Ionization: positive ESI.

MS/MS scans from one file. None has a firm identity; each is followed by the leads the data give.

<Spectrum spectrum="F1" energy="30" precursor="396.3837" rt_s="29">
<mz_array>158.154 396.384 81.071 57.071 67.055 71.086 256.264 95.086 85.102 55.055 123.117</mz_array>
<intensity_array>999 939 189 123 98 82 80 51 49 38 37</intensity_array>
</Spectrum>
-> [M+H]+ of C25H49NO2; a weak lead is N-octyl-5-oxoheptadecanamide, CCCCCCCCCCCCC(=O)CCCC(=O)NCCCCCCCC or something close to it. Confidence 0.51.
Peak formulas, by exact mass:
  m/z 57.071 C4H9+
  m/z 67.055 C5H7+
  m/z 71.086 C5H11+
  m/z 81.071 C6H9+
  m/z 85.102 C6H13+
  m/z 95.086 C7H11+
  m/z 158.154 C9H20NO+
  m/z 256.264 C16H34NO+
  m/z 396.384 C25H50NO2+ (precursor)

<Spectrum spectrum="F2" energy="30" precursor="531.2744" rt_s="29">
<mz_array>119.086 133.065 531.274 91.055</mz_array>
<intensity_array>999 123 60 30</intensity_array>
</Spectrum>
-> Tentative formulas, best first: C33H39O6+ (89% of fragment height). If C33H39O6+: main product ions: 133.065 C9H9O+, 119.086 C9H11+.

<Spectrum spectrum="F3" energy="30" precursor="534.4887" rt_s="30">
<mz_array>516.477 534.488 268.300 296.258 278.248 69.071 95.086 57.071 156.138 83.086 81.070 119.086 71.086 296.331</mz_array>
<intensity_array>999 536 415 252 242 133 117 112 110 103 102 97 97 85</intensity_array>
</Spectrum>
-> Ion formula probably C34H64NO3+. Confidence 0.70.
Peak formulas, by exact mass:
  m/z 57.071 C4H9+
  m/z 69.071 C5H9+
  m/z 71.086 C5H11+
  m/z 81.070 C6H9+
  m/z 83.086 C6H11+
  m/z 95.086 C7H11+
  m/z 119.086 C9H11+
  m/z 156.138 C9H18NO+
  m/z 268.300 C18H38N+
  m/z 278.248 C18H32NO+
  m/z 296.258 C18H34NO2+
  m/z 534.488 C34H64NO3+ (precursor)

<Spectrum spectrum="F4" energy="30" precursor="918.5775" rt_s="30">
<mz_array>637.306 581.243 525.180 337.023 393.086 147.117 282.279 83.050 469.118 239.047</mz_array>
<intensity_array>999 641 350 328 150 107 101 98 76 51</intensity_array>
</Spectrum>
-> Fragments with one fitting formula: 147.117 C11H15+, 83.050 C5H7O+.

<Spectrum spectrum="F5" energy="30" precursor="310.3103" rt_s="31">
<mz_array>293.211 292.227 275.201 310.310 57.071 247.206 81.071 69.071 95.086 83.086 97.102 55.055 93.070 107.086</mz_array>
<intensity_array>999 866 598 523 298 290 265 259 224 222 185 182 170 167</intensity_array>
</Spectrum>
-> Fragments with one fitting formula: 107.086 C8H11+, 97.102 C7H13+, 95.086 C7H11+, 93.070 C7H9+, 83.086 C6H11+, 81.071 C6H9+.

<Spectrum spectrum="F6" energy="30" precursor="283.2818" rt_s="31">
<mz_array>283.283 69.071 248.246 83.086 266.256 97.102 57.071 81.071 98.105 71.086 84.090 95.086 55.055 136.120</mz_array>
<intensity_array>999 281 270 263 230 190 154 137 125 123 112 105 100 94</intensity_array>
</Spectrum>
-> Precursor loses NH3 to 266.256, H2O + NH3 to 248.246.

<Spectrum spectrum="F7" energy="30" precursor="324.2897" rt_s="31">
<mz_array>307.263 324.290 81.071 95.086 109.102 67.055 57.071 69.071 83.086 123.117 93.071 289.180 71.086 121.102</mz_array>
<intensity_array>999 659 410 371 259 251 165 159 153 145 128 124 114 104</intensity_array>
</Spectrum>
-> C20H38NO2+; most likely C20H34O2 as [M+NH4]+. No structure assigned. Confidence 0.83.
Peak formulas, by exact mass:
  m/z 57.071 C4H9+
  m/z 67.055 C5H7+
  m/z 69.071 C5H9+
  m/z 71.086 C5H11+
  m/z 81.071 C6H9+
  m/z 83.086 C6H11+
  m/z 93.071 C7H9+
  m/z 95.086 C7H11+
  m/z 109.102 C8H13+
  m/z 121.102 C9H13+
  m/z 123.117 C9H15+
  m/z 307.263 C20H35O2+ (NH3 lost)
  m/z 324.290 C20H38NO2+ (precursor)

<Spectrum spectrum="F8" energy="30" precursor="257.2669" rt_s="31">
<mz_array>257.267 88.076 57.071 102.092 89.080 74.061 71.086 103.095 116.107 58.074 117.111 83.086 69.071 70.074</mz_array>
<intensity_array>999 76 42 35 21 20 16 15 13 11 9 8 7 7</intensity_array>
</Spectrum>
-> Likely Palmitamide, CCCCCCCCCCCCCCCC(N)=O or a close isomer (C16H33NO, [M+H]+). The selected precursor is its M+1 isotope peak. Confidence 0.82.

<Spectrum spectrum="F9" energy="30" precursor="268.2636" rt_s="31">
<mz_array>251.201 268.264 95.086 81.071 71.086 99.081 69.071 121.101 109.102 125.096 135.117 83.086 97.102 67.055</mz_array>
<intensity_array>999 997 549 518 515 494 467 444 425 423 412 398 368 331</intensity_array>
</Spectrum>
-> Ion formula probably C17H34NO+. Confidence 0.85.
Peak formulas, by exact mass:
  m/z 67.055 C5H7+
  m/z 69.071 C5H9+
  m/z 71.086 C5H11+
  m/z 81.071 C6H9+
  m/z 83.086 C6H11+
  m/z 95.086 C7H11+
  m/z 97.102 C7H13+
  m/z 99.081 C6H11O+
  m/z 109.102 C8H13+
  m/z 121.101 C9H13+
  m/z 125.096 C8H13O+
  m/z 135.117 C10H15+
  m/z 268.264 C17H34NO+ (precursor)

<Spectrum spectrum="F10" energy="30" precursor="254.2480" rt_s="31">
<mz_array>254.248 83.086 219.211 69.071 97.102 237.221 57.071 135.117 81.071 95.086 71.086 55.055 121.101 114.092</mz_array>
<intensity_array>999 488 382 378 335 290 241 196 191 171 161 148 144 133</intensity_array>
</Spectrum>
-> C16H32NO+; most likely C16H31NO as [M+H]+. No structure assigned. Class: Fatty Acyls. Confidence 0.75.
Peak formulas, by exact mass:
  m/z 55.055 C4H7+
  m/z 57.071 C4H9+
  m/z 69.071 C5H9+
  m/z 71.086 C5H11+
  m/z 81.071 C6H9+
  m/z 83.086 C6H11+
  m/z 95.086 C7H11+
  m/z 97.102 C7H13+
  m/z 114.092 C6H12NO+
  m/z 121.101 C9H13+
  m/z 135.117 C10H15+
  m/z 219.211 C16H27+ (H2O + NH3 lost)
  m/z 237.221 C16H29O+ (NH3 lost)
  m/z 254.248 C16H32NO+ (precursor)

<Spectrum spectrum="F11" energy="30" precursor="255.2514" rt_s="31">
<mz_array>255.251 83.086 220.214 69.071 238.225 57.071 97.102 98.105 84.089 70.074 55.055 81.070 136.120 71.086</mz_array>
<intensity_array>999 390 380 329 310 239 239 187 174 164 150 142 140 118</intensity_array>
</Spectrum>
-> Tentatively the lipid FA 16:1 amide (C16H31NO, [M+H]+). The selected precursor is its M+1 isotope peak. Confidence 0.68.

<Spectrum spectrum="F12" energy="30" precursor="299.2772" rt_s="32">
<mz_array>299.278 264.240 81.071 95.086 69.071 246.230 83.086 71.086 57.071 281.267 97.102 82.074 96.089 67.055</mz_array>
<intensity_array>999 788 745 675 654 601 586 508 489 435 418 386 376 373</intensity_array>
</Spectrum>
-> The ion is C18H36NO2+. The selected precursor is its M+1 isotope peak. Confidence 0.94.

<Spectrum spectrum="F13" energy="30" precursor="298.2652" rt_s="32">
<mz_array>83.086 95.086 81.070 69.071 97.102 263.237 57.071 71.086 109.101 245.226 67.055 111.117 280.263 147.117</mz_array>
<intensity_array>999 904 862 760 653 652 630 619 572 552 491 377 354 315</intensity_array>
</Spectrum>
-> Fragments with one fitting formula: 97.102 C7H13+, 95.086 C7H11+, 83.086 C6H11+, 81.070 C6H9+, 71.086 C5H11+, 69.071 C5H9+.

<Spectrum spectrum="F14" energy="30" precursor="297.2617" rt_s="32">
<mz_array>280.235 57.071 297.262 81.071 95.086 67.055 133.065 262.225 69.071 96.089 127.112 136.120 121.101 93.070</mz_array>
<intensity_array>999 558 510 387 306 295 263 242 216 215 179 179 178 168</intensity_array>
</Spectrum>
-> The ion is C18H34NO2+. The selected precursor is its M+1 isotope peak. Confidence 0.93.

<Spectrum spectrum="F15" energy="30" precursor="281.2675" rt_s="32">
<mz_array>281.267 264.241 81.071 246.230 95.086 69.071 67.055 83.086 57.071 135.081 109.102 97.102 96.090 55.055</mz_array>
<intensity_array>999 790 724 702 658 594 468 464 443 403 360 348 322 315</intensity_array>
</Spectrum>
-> The ion is C18H34NO+. The selected precursor is its M+1 isotope peak. Confidence 0.98.

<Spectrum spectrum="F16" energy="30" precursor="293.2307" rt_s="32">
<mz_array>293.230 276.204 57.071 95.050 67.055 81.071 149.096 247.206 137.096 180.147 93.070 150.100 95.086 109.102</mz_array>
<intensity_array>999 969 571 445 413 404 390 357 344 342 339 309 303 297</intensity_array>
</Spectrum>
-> Ion formula probably C18H30NO2+. The selected precursor is its M+1 isotope peak. Confidence 0.77.

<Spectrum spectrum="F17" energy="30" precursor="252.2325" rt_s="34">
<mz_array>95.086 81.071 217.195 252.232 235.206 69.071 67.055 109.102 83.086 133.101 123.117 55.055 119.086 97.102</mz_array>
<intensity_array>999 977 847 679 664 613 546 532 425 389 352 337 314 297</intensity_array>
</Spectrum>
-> Tentatively the lipid FA 16:2 amide (C16H29NO, [M+H]+). Confidence 0.54.
Peak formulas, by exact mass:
  m/z 55.055 C4H7+
  m/z 67.055 C5H7+
  m/z 69.071 C5H9+
  m/z 81.071 C6H9+
  m/z 83.086 C6H11+
  m/z 95.086 C7H11+
  m/z 97.102 C7H13+
  m/z 109.102 C8H13+
  m/z 119.086 C9H11+
  m/z 123.117 C9H15+
  m/z 133.101 C10H13+
  m/z 217.195 C16H25+ (H2O + NH3 lost)
  m/z 235.206 C16H27O+ (NH3 lost)
  m/z 252.232 C16H30NO+ (precursor)

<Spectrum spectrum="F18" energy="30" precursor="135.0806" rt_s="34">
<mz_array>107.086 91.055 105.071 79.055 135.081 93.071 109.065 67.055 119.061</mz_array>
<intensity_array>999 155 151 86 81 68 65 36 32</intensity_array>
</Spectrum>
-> C9H11O+; most likely C9H10O as [M+H]+. No structure assigned. Confidence 0.88.
Peak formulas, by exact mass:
  m/z 79.055 C6H7+ (C3H4O lost)
  m/z 91.055 C7H7+ (C2H4O lost)
  m/z 93.071 C7H9+ (C2H2O lost)
  m/z 105.071 C8H9+ (CH2O lost)
  m/z 107.086 C8H11+ (CO lost)
  m/z 109.065 C7H9O+ (C2H2 lost)
  m/z 135.081 C9H11O+ (precursor)
Possible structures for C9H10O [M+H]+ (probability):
  0.15 3,4-Dimethylbenzaldehyde, Cc1ccc(C=O)cc1C
  0.07 2,4-Dimethylbenzaldehyde, Cc1ccc(C=O)c(C)c1
  0.04 3,5-Dimethylbenzaldehyde, Cc1cc(C)cc(C=O)c1
  0.74 other

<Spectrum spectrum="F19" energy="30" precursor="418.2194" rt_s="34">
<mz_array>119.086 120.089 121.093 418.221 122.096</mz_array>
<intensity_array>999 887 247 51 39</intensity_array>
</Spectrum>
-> Tentative formulas, best first: C19H36N3O3S2+ (80% of fragment height). Fragments with one fitting formula: 119.086 C9H11+.

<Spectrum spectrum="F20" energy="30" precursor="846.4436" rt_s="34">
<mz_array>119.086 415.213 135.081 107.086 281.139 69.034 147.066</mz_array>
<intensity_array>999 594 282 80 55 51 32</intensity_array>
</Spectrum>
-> Fragments with one fitting formula: 135.081 C9H11O+, 119.086 C9H11+.

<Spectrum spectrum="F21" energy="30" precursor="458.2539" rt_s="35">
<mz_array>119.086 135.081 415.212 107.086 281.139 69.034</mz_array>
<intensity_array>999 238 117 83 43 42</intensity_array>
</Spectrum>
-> Tentative formulas, best first: C26H36NO6+ (82% of fragment height). If C26H36NO6+: assigned ions: 415.212 C24H31O6+, 281.139 C15H21O5+, 135.081 C9H11O+, 119.086 C9H11+, 107.086 C8H11+, 69.034 C4H5O+.

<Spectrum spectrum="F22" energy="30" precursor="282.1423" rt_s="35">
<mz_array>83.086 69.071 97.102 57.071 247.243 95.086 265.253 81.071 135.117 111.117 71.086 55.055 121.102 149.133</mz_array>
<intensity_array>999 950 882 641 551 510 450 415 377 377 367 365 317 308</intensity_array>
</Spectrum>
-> Ion formula probably C15H21O5+. The selected precursor is its M+1 isotope peak. Confidence 0.73.

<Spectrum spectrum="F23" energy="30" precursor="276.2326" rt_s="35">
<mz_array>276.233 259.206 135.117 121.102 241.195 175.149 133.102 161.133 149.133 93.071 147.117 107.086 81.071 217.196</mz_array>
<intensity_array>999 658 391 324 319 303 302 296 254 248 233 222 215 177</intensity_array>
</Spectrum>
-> Tentatively the lipid FA 18:4 amide (C18H29NO, [M+H]+). Confidence 0.56.
Peak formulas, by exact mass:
  m/z 81.071 C6H9+
  m/z 93.071 C7H9+
  m/z 107.086 C8H11+
  m/z 121.102 C9H13+
  m/z 133.102 C10H13+
  m/z 135.117 C10H15+
  m/z 147.117 C11H15+
  m/z 149.133 C11H17+
  m/z 161.133 C12H17+
  m/z 175.149 C13H19+
  m/z 217.196 C16H25+ (C2H5NO lost)
  m/z 241.195 C18H25+ (H2O + NH3 lost)
  m/z 259.206 C18H27O+ (NH3 lost)
  m/z 276.233 C18H30NO+ (precursor)

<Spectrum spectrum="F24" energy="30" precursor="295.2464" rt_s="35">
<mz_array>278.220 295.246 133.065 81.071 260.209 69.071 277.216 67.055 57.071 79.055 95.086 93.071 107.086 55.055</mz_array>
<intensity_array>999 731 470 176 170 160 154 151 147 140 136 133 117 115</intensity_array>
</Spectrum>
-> The ion is C18H32NO2+. The selected precursor is its M+1 isotope peak. Confidence 0.97.

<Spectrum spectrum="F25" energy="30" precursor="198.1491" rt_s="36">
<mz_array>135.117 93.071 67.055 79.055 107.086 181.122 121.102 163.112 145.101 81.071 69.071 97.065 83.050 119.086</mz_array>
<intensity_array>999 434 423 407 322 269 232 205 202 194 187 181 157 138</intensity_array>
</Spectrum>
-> The ion is C11H20NO2+. A better scan would help confirm this. Confidence 0.98.
Peak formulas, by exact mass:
  m/z 67.055 C5H7+
  m/z 69.071 C5H9+
  m/z 79.055 C6H7+
  m/z 81.071 C6H9+
  m/z 83.050 C5H7O+
  m/z 93.071 C7H9+
  m/z 97.065 C6H9O+
  m/z 107.086 C8H11+ (C3H9NO2 lost)
  m/z 119.086 C9H11+ (C2H9NO2 lost)
  m/z 121.102 C9H13+ (C2H7NO2 lost)
  m/z 135.117 C10H15+ (CH5NO2 lost)
  m/z 145.101 C11H13+ (2 H2O + NH3 lost)
  m/z 163.112 C11H15O+ (H2O + NH3 lost)
  m/z 181.122 C11H17O2+ (NH3 lost)
Possible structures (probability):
  0.08 azacyclododecane-2,12-dione, O=C1CCCCCCCCCC(=O)N1 as [M+H]+
  0.03 11-amino-11-oxoundecanoic acid, NC(=O)CCCCCCCCCC(=O)O as [M+H-H2O]+ (in silico)
  0.89 other

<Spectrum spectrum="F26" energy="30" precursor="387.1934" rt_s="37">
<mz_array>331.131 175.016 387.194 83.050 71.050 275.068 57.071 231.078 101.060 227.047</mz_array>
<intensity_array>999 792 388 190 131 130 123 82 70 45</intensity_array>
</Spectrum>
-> Ion formula probably C21H27N2O5+.

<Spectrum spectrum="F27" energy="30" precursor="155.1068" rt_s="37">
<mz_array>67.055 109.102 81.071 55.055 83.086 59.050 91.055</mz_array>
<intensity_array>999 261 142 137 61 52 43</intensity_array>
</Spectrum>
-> C9H15O2+; most likely C9H14O2 as [M+H]+. No structure assigned. Confidence 0.83.
Peak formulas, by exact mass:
  m/z 55.055 C4H7+
  m/z 59.050 C3H7O+ (C6H8O lost)
  m/z 67.055 C5H7+ (C4H8O2 lost)
  m/z 81.071 C6H9+ (C3H6O2 lost)
  m/z 83.086 C6H11+ (C3H4O2 lost)
  m/z 91.055 C7H7+ (C2H8O2 lost)
  m/z 109.102 C8H13+ (CH2O2 lost)

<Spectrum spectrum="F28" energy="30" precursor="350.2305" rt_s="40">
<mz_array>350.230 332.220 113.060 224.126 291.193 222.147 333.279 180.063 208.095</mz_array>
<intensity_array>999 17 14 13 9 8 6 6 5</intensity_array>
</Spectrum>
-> C18H33NNaO4+; most likely C18H33NO4 as [M+Na]+. No structure assigned. Confidence 0.88.
Peak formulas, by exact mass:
  m/z 113.060 C6H9O2+
  m/z 180.063 C7H11NNaO3+
  m/z 208.095 C9H15NNaO3+
  m/z 222.147 C11H21NNaO2+
  m/z 224.126 C10H19NNaO3+
  m/z 291.193 C16H28NaO3+ (C2H5NO lost)
  m/z 332.220 C18H31NNaO3+ (H2O lost)
  m/z 350.230 C18H33NNaO4+ (precursor)
Possible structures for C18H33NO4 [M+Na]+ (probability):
  0.11 Curvularide E, CCC1CC(C)C(C(C)(O)C=CC(=O)NC(CO)C(C)CC)O1
  0.07 9-nitrooctadecenoic acid, CCCCCCCCC=C(CCCCCCCC(=O)O)[N+](=O)[O-]
  0.05 curvularide B, CCC(O)CC(C)C1OC1(C)C=CC(=O)NC(CO)C(C)CC
  0.77 other

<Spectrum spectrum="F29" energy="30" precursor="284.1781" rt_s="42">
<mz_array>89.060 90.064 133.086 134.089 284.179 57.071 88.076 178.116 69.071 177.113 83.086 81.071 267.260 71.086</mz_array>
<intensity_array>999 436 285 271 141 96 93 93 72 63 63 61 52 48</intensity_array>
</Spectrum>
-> Fragments with one fitting formula: 81.071 C6H9+.
